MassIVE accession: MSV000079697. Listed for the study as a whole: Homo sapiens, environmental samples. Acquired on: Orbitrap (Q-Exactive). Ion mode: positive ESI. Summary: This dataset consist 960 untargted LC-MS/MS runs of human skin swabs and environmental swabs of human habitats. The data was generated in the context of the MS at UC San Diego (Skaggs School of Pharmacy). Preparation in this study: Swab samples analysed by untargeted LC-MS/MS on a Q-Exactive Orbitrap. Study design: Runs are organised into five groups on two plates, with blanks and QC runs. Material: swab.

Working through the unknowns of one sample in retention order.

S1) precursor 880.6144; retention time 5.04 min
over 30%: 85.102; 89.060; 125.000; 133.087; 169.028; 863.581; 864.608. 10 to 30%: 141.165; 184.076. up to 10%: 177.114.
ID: Fragments with one fitting formula: 141.165 C10H21+, 89.060 C4H9O2+, 85.102 C6H13+.

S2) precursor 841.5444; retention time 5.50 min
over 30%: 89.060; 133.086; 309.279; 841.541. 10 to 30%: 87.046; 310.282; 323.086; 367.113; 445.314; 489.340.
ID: Fragments with one fitting formula: 133.086 C6H13O3+, 89.060 C4H9O2+.

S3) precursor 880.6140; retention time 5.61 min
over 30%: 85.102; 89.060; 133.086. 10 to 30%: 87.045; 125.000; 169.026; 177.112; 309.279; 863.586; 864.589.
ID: Fragments with one fitting formula: 133.086 C6H13O3+, 89.060 C4H9O2+, 87.045 C4H7O2+, 85.102 C6H13+.
